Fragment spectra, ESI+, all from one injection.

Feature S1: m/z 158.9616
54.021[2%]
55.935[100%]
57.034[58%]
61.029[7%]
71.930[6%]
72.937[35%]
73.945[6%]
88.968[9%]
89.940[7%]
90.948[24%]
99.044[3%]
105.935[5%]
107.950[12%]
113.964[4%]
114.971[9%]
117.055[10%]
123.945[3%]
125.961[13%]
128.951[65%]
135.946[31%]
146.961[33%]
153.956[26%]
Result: Likely inorganic or metal-containing ion. Confidence 0.80. Retention 3.4 min.

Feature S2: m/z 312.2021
50.930[5%]
54.957[5%]
55.018[7%] (C3H3O+)
73.028[12%] (C3H5O2+)
73.067[6%]
99.044[100%] (C5H7O2+)
117.055[28%] (C5H9O3+)
161.081[19%] (C7H13O4+)
249.133[39%] (C11H21O6+)
264.764[7%]
267.144[46%] (C11H23O7+)
281.023[7%]
Result: Tentatively CCOC(=O)CCOCCOCCOCCOCCO or a related isomer (C13H26O7, [M+NH4]+). Confidence 0.51. Retention 3.4 min.
Possible structures for C13H26O7 [M+NH4]+ (probability): CCOC(=O)CCOCCOCCOCCOCCO, p=35% | CCOCCOCCOCCOCCOCCC(=O)O, p=24% | something else, p=41%

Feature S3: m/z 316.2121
62.060[7%] (C2H8NO+)
67.054[6%] (C5H7+)
69.070[7%] (C5H9+)
81.070[23%] (C6H9+)
84.081[10%] (C5H10N+)
93.070[5%] (C7H9+)
95.085[5%] (C7H11+)
97.101[6%] (C7H13+)
102.091[100%] (C5H12NO+)
115.039[4%] (C5H7O3+)
121.101[10%] (C9H13+)
122.104[4%]
123.117[19%] (C9H15+)
128.107[4%] (C7H14NO+)
139.112[10%] (C9H15O+)
140.115[5%]
199.790[3%]
203.128[12%] (C10H19O4+)
204.131[6%]
259.190[8%] (C14H27O4+)
260.193[5%]
316.212[62%] (C16H30NO5+ (precursor))
Result: Ion C16H30NO5+, likely [M+H]+ of C16H29NO5; structure open. Confidence 0.85. Retention 3.6 min.

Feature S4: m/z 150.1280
91.054[100%] (C7H7+)
119.086[31%] (C9H11+)
150.128[11%] (C10H16N+ (precursor))
Result: Ion formula C10H16N+; adduct and structure open. Confidence 1.00. Retention 3.6 min.

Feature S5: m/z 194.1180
58.065[20%] (C3H8N+)
63.981[6%]
104.071[10%] (C4H10NO2+)
107.049[12%] (C7H7O+)
134.827[8%]
135.044[92%] (C8H7O2+)
166.107[13%]
176.091[34%]
194.117[100%] (C11H16NO2+ (precursor))
Result: [M]+ of C11H16NO2; best candidate, uncertain: (4-carboxyphenyl)methyl-trimethylazanium, C[N+](C)(C)Cc1ccc(C(=O)O)cc1. Confidence 0.54. Retention 3.7 min.
Possible structures for C11H16NO2 [M]+ (probability): (4-carboxyphenyl)methyl-trimethylazanium, C[N+](C)(C)Cc1ccc(C(=O)O)cc1, p=54% | (3-carboxyphenyl)methyl-trimethylazanium, C[N+](C)(C)Cc1cccc(C(=O)O)c1, p=6% | something else, p=40%

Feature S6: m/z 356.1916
55.018[7%] (C3H3O+)
73.028[11%] (C3H5O2+)
89.060[5%] (C4H9O2+)
91.066[3%]
99.044[100%] (C5H7O2+)
117.055[35%] (C5H9O3+)
189.075[4%]
339.162[4%]
Result: [M+NH4]+ of C14H26O9; best candidate, uncertain: O=C(O)CCOCCOCCOCCOCCOCCC(=O)O. Class: Carboxylic acids and derivatives. Confidence 0.52. Retention 3.8 min.
Possible structures for C14H26O9 [M+NH4]+ (probability): O=C(O)CCOCCOCCOCCOCCOCCC(=O)O, p=52% | something else, p=48%

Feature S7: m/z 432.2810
87.044[4%]
89.060[100%] (C4H9O2+)
133.086[57%] (C6H13O3+)
177.112[24%] (C8H17O4+)
221.138[5%] (C10H21O5+)
283.174[2%]
327.202[3%]
371.227[3%]
415.253[35%] (C18H39O10+)
Result: Likely Nonaethylene glycol, OCCOCCOCCOCCOCCOCCOCCOCCOCCO (C18H38O10, [M+NH4]+). Class: Organooxygen compounds. Confidence 0.88. Retention 3.9 min.
Possible structures for C18H38O10 [M+NH4]+ (probability): Nonaethylene glycol, OCCOCCOCCOCCOCCOCCOCCOCCOCCO, p=88% | something else, p=12%

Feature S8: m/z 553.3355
70.065[100%] (C4H8N+)
86.096[5%] (C5H12N+)
119.122[4%]
155.082[5%] (C7H11N2O2+)
162.058[3%]
169.134[31%] (C9H17N2O+)
197.128[22%] (C10H17N2O2+)
220.817[4%]
244.129[44%] (C10H18N3O4+)
293.779[4%]
297.752[4%]
310.213[19%] (C16H28N3O3+)
414.347[4%]
511.821[4%]
553.331[10%] (C26H45N6O7+ (precursor))
Result: Best ion formula, uncertain: C26H45N6O7+. Another ion of the same compound would help confirm this. Confidence 0.67. Retention 4.0 min.

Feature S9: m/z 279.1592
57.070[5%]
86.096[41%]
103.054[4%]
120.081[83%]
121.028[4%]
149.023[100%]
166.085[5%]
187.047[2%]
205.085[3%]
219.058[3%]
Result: Fragments with one fitting formula: 120.081 C8H10N+, 86.096 C5H12N+. Retention 4.0 min.

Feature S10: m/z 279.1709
57.070[2%]
86.096[45%] (C5H12N+)
103.054[3%]
104.078[2%]
120.081[66%] (C8H10N+)
121.028[3%]
149.023[100%] (C8H5O3+)
166.086[7%] (C9H12NO2+)
279.169[9%] (C15H23N2O3+ (precursor))
Result: Tentatively H-Ile-Phe, CCC(C)C(N)C(=O)NC(Cc1ccccc1)C(=O)O or a related isomer (C15H22N2O3, [M+H]+). Confidence 0.63. Retention 4.0 min.
Possible structures for C15H22N2O3 [M+H]+ (probability): H-Leu-Phe-OH, CC(C)CC(N)C(=O)NC(Cc1ccccc1)C(=O)O, p=12% | H-Phe-Leu-OH, CC(C)CC(NC(=O)C(N)Cc1ccccc1)C(=O)O, p=6% | H-Ile-Phe, CCC(C)C(N)C(=O)NC(Cc1ccccc1)C(=O)O, p=5% | Phenylalanylisoleucine, CCC(C)C(NC(=O)C(N)Cc1ccccc1)C(=O)O, p=3% | something else, p=74%

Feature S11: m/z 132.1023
69.070[2%]
72.044[23%] (C3H6NO+)
86.096[100%] (C5H12N+)
132.102[3%] (C6H14NO2+ (precursor))
Result: Ion C6H14NO2+, likely [M+H]+ of C6H13NO2; structure open. Class: Carboxylic acids and derivatives. Confidence 0.80. Retention 4.0 min.
Possible structures for C6H13NO2 [M+H]+ (probability): Leucine, CC(C)CC(N)C(=O)O, p=32% | Isoleucine, CCC(C)C(N)C(=O)O, p=8% | something else, p=60%

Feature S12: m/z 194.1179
58.065[24%] (C3H8N+)
104.070[11%] (C4H10NO2+)
107.049[14%] (C7H7O+)
135.044[100%] (C8H7O2+)
158.082[8%]
176.092[28%]
194.117[86%] (C11H16NO2+ (precursor))
Result: [M]+ of C11H16NO2; best candidate, uncertain: (4-carboxyphenyl)methyl-trimethylazanium, C[N+](C)(C)Cc1ccc(C(=O)O)cc1. Confidence 0.55. Retention 4.1 min.
Possible structures for C11H16NO2 [M]+ (probability): (4-carboxyphenyl)methyl-trimethylazanium, C[N+](C)(C)Cc1ccc(C(=O)O)cc1, p=55% | (3-carboxyphenyl)methyl-trimethylazanium, C[N+](C)(C)Cc1cccc(C(=O)O)c1, p=6% | something else, p=39%

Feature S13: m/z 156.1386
55.054[2%] (C4H7+)
57.070[16%] (C4H9+)
58.065[14%] (C3H8N+)
69.034[1%]
69.070[15%] (C5H9+)
71.086[7%] (C5H11+)
72.081[1%]
83.049[2%] (C5H7O+)
83.085[2%] (C6H11+)
86.060[2%] (C4H8NO+)
86.096[33%] (C5H12N+)
88.076[1%]
97.065[2%] (C6H9O+)
97.101[5%] (C7H13+)
100.076[7%] (C5H10NO+)
111.117[18%] (C8H15+)
114.091[16%] (C6H12NO+)
139.112[1%] (C9H15O+)
156.138[100%] (C9H18NO+ (precursor))
Result: Likely the lipid FA 9:1 amide (C9H17NO, [M+H]+). Confidence 0.78. Retention 4.1 min.

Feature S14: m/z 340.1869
70.065[40%] (C4H8N+)
84.044[15%] (C4H6NO+)
86.096[22%] (C5H12N+)
116.071[100%] (C5H10NO2+)
158.107[2%]
197.128[12%] (C10H17N2O2+)
246.291[3%]
Result: Tentatively CCC(C)C(NC(=O)C1CCC(=O)N1)C(=O)N1CCCC1C(=O)O or a related isomer (C16H25N3O5, [M+H]+). Confidence 0.60. Retention 4.2 min.
Possible structures for C16H25N3O5 [M+H]+ (probability): CCC(C)C(NC(=O)C1CCC(=O)N1)C(=O)N1CCCC1C(=O)O, p=60% | CC(C)CC(NC(=O)C1CCC(=O)N1)C(=O)N1CCCC1C(=O)O, p=11% | something else, p=29%

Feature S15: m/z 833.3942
70.065[34%] (C4H8N+)
83.061[4%] (C4H7N2+)
110.071[100%] (C5H8N3+)
115.087[4%]
120.081[5%] (C8H10N+)
138.066[4%]
155.092[14%] (C6H11N4O+)
234.135[7%] (C11H16N5O+)
237.102[3%]
252.145[8%]
263.139[6%] (C14H19N2O3+)
278.125[11%] (C12H16N5O3+)
295.150[6%] (C11H23N2O7+)
389.156[10%]
406.180[4%]
407.166[4%]
424.195[5%]
571.263[10%] (C26H35N8O7+)
776.578[4%]
790.389[4%] (C39H52N9O9+)
816.370[4%]
833.404[18%]
Result: Ion C40H53N10O10+, likely [M+H]+ of C40H52N10O10; structure open. Confidence 0.86. Retention 4.2 min.
Possible structures for C40H52N10O10 [M+H]+ (probability): NC(=O)NCCCC(NC(=O)C(N)Cc1cnc[nH]1)C(=O)NC(CCC(=O)O)C(=O)NC(Cc1ccccc1)C(=O)N1CCCC1C(=O)NC(Cc1ccccc1)C(=O)O (in silico), p=20% | something else, p=80%

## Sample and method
Species: Homo sapiens
Acquired on: Q Exactive
Clinical group: cystic fibrosis
Treatment: after Trikafta
Title: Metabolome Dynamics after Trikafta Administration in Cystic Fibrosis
